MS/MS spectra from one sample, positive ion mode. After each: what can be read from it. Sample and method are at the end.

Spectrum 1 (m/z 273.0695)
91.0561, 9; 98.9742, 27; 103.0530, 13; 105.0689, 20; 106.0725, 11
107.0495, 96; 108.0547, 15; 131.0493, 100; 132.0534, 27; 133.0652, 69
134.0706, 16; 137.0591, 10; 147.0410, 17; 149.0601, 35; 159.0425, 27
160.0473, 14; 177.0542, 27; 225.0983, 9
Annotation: Ion formula probably C14H13N2O2S+. Estimated probability 0.53. RT 4.1 min.
Fragment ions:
- 149.0601 = C9H9O2+
- 137.0591 = C8H9O2+
- 133.0652 = C9H9O+
- 131.0493 = C9H7O+
- 107.0495 = C7H7O+
- 105.0689 = C8H9+

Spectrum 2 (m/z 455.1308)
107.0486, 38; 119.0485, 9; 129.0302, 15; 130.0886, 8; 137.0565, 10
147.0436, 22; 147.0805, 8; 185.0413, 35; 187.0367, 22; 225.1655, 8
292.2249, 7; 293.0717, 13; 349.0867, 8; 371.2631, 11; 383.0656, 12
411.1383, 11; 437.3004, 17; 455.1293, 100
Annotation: Ion formula C22H24NaO9+; adduct and structure open. RT 4.1 min.

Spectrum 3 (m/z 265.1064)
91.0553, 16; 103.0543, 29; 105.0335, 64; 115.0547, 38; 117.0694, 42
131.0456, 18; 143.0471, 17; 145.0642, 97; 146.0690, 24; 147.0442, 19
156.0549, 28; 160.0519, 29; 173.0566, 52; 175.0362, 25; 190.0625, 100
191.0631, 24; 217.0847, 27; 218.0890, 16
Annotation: Ion formula probably C14H17O5+. Estimated probability 0.89. RT 4.2 min.
Fragment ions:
- 217.0847 = C13H13O3+ loss of CH4O2
- 190.0625 = C11H10O3+•
- 160.0519 = C10H8O2+•
- 147.0442 = C9H7O2+
- 145.0642 = C10H9O+
- 117.0694 = C9H9+
- 115.0547 = C9H7+
- 105.0335 = C7H5O+
- 103.0543 = C8H7+

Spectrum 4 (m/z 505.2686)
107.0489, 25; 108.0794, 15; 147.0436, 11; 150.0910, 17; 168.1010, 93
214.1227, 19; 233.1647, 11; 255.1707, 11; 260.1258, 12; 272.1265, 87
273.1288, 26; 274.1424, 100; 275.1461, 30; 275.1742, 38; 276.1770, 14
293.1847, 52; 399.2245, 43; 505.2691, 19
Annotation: Ion C30H37N2O5+, likely [M+H]+ of C30H36N2O5; structure open. Estimated probability 0.75. RT 4.2 min.
Fragment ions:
- 505.2691 = C30H37N2O5+ precursor
- 293.1847 = C16H25N2O3+
- 275.1742 = C16H23N2O2+
- 274.1424 = C16H20NO3+
- 255.1707 = C13H23N2O3+
- 233.1647 = C14H21N2O+
- 214.1227 = C14H16NO+
- 168.1010 = C9H14NO2+
- 150.0910 = C9H12NO+
- 147.0436 = C9H7O2+
- 107.0489 = C7H7O+

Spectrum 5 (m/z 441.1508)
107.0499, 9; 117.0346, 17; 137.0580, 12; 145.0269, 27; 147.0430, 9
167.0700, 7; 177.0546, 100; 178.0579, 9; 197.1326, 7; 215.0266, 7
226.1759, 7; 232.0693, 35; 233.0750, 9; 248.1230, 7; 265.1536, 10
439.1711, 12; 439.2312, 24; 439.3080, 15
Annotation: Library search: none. Formula: undetermined. RT 4.2 min.

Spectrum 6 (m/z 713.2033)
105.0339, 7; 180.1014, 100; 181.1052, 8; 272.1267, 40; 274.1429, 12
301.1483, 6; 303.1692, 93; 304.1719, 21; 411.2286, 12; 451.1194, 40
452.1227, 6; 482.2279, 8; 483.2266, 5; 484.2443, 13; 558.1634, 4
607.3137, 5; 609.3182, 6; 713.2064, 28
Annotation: Ion formula probably C33H38NaO16+. A better scan would help confirm this. RT 4.3 min.

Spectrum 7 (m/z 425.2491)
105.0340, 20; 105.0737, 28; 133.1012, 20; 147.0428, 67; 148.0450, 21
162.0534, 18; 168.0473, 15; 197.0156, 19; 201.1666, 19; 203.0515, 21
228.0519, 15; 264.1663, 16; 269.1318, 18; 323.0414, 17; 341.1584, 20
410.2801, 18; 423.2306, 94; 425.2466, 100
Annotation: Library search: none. Formula: undetermined. Low-mass fragments fit 133.1012 C10H13+. RT 4.3 min.

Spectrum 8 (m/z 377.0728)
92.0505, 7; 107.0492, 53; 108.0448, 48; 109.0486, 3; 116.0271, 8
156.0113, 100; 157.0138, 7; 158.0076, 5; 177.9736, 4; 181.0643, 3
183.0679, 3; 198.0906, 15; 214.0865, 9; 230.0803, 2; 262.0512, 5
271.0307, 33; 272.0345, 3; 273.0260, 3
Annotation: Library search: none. Formula: undetermined. Low-mass fragments fit 108.0448 C6H6NO+, 107.0492 C7H7O+. RT 4.5 min.

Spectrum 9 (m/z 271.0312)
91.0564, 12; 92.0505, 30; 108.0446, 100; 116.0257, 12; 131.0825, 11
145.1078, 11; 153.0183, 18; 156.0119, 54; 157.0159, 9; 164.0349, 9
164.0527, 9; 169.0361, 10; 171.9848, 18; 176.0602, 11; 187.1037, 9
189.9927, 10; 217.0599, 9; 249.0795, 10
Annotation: Tentatively sulfamethizole, Cc1nnc(NS(=O)(=O)c2ccc(N)cc2)s1 (C9H10N4O2S2, [M+H]+). Estimated probability 0.56. RT 4.5 min.
Chance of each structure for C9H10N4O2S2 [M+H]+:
- sulfamethizole, Cc1nnc(NS(=O)(=O)c2ccc(N)cc2)s1 0.56
- none of these 0.44
Fragment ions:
- 156.0119 = C6H6NO2S+
- 108.0446 = C6H6NO+

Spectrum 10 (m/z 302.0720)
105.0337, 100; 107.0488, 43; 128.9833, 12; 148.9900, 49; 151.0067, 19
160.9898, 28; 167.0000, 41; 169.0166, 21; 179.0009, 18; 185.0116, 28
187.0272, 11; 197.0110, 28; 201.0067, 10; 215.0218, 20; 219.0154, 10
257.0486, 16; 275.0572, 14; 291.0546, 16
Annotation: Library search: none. Tentative formulas, best first: C12H17ClN3O2S+ (score 0.24, explains 64%); C9H20NO6S2+ (score 0.14, explains 68%). RT 4.6 min.

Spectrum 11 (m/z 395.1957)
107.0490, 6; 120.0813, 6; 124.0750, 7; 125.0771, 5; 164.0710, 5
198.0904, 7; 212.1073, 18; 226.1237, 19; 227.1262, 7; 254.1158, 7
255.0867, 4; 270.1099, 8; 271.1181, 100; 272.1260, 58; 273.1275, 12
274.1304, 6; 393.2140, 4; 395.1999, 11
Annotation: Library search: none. Formula: undetermined. Low-mass fragments fit 120.0813 C8H10N+, 107.0490 C7H7O+. RT 4.6 min.

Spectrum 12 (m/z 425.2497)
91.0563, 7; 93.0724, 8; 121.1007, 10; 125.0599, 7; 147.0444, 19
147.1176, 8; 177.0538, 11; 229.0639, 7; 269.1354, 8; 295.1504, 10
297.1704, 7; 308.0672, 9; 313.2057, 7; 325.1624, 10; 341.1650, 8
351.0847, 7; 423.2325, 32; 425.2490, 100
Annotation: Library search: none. Formula: undetermined. Low-mass fragments fit 125.0599 C7H9O2+, 121.1007 C9H13+. RT 4.8 min.

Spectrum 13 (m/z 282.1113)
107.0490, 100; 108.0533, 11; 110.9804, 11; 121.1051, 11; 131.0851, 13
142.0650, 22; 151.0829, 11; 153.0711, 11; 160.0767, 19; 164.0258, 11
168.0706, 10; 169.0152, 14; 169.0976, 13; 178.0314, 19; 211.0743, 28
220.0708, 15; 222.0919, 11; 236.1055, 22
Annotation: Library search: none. Tentative formulas, best first: C17H16NO3+ (score 0.59, explains 46%). The first would be C17H15NO3 as [M+H]+. If C17H16NO3+: main product ions: 222.0919 C15H12NO+, 211.0743 C14H11O2+, 142.0650 C10H8N+, 131.0851 C10H11+, 107.0490 C7H7O+. Mass differences fit CH2O2 to 236.1055. RT 4.8 min.

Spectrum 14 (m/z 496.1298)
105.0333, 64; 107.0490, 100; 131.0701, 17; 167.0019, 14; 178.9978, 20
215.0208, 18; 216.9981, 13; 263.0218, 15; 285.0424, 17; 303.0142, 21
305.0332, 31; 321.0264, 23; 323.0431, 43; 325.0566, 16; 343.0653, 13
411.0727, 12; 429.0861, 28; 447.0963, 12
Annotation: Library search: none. Formula: undetermined. Low-mass fragments fit 131.0701 C6H11O3+, 107.0490 C7H7O+. RT 5.1 min.

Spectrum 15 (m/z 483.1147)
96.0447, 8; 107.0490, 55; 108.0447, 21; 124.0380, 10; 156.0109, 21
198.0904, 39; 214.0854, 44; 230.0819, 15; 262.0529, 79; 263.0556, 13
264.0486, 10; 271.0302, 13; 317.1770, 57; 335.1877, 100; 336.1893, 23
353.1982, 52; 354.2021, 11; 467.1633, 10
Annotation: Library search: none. Formula: undetermined. Low-mass fragments fit 108.0447 C6H6NO+, 107.0490 C7H7O+, 96.0447 C5H6NO+. RT 5.1 min.

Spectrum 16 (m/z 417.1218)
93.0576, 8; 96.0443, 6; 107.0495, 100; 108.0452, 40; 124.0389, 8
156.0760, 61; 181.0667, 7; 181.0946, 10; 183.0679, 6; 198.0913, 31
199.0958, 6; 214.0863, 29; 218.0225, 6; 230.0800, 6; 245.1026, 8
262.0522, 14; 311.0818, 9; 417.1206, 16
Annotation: Tentatively COc1cc(NS(=O)(=O)c2ccc(NCc3ccccc3O)cc2)nc(OC)n1 (C19H20N4O5S, [M+H]+). Class: Benzene and substituted derivatives. Estimated probability 0.53. RT 5.1 min.
Chance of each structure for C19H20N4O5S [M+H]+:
- COc1cc(NS(=O)(=O)c2ccc(NCc3ccccc3O)cc2)nc(OC)n1 0.53
- none of these 0.47
Fragment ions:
- 417.1206 = C19H21N4O5S+ precursor
- 262.0522 = C13H12NO3S+
- 245.1026 = C12H13N4O2+
- 156.0760 = C6H10N3O2+
- 124.0389 = C6H6NO2+
- 108.0452 = C6H6NO+
- 107.0495 = C7H7O+
- 96.0443 = C5H6NO+

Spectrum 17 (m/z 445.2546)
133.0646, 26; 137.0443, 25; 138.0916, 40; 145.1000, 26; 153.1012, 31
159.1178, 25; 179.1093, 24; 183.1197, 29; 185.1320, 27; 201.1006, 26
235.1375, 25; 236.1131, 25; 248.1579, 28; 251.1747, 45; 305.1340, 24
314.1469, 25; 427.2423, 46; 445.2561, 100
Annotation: Ion formula probably C24H38NaO6+. A better scan would help confirm this. RT 5.2 min.

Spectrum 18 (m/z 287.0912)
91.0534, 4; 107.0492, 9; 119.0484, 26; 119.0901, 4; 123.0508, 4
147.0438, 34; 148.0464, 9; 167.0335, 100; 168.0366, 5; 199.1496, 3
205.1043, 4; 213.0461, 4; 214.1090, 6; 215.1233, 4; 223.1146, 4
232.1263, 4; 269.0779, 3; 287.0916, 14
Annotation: Ion C16H15O5+, likely [M+H]+ of C16H14O5; structure open. A better scan would help confirm this. Estimated probability 0.83. RT 5.3 min.
Chance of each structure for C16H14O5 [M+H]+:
- Sakuranetin, COc1cc(O)c2c(c1)OC(c1ccc(O)cc1)CC2=O 0.09
- Poriol, Cc1c(O)cc2c(c1O)C(=O)CC(c1ccc(O)cc1)O2 0.05
- none of these 0.86
Fragment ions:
- 287.0916 = C16H15O5+ precursor
- 167.0335 = C8H7O4+
- 147.0438 = C9H7O2+
- 119.0484 = C8H7O+
- 107.0492 = C7H7O+

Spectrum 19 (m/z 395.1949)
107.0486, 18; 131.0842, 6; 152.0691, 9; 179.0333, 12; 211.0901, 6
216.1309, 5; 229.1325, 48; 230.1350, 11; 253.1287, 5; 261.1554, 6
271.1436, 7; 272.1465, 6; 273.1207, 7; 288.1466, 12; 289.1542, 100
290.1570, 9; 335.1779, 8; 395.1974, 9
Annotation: Ion C23H27N2O4+, likely [M+H]+ of C23H26N2O4; structure open. Estimated probability 0.90. RT 5.4 min.
Fragment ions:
- 395.1974 = C23H27N2O4+ precursor
- 289.1542 = C16H21N2O3+
- 288.1466 = C16H20N2O3+•
- 271.1436 = C16H19N2O2+
- 229.1325 = C14H17N2O+
- 179.0333 = C9H7O4+
- 107.0486 = C7H7O+

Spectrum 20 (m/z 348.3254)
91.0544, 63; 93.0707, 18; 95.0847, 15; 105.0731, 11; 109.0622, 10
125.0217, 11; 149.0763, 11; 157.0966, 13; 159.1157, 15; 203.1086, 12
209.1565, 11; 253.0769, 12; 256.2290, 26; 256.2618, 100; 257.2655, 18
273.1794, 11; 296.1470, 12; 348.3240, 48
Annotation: Ion formula probably C23H42NO+. A better scan would help confirm this. RT 5.4 min.

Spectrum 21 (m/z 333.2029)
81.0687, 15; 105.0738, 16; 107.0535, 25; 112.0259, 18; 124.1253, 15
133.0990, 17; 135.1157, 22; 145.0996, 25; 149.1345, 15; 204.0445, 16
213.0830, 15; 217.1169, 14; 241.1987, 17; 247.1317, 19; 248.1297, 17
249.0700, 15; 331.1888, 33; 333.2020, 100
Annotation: Ion formula probably C18H30NaO4+. Much of the strong signal is not assigned to this ion. RT 5.5 min.

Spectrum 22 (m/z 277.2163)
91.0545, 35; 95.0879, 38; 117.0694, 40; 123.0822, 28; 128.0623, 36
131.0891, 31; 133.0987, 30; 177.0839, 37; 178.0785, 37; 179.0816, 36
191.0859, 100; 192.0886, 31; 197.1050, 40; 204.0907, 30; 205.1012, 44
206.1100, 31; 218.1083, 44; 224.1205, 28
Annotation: Ion formula probably C18H29O2+. Much of the strong signal is not assigned to this ion. RT 5.9 min.

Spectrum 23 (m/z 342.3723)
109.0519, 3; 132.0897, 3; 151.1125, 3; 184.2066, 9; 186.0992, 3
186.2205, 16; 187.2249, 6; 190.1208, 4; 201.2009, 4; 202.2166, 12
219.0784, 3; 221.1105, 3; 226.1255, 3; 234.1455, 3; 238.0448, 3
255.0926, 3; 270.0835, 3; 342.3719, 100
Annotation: Ion formula probably C22H48NO+. RT 5.9 min.

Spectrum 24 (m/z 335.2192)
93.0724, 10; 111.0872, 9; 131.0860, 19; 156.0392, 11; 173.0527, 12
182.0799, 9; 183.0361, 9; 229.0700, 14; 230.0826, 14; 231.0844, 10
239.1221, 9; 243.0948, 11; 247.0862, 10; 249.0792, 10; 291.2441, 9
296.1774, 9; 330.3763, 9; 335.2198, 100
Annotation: Ion formula probably C18H32NaO4+. RT 6.0 min.

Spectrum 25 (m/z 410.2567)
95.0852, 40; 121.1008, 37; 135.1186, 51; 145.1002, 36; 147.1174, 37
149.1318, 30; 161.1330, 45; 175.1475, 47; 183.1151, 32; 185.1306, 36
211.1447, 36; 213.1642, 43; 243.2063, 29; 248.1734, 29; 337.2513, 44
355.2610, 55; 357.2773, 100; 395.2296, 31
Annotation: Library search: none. Formula: undetermined. Low-mass fragments fit 161.1330 C12H17+, 149.1318 C11H17+, 147.1174 C11H15+, 121.1008 C9H13+, 95.0852 C7H11+. RT 6.1 min.

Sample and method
Organism or sample type: Mus musculus
Mass spectrometer: maXis
Material: feces
Treatment stage: Treatment
Method: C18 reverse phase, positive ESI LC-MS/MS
Time: day of treatment: d7
Treatment: 2FL in drinking water
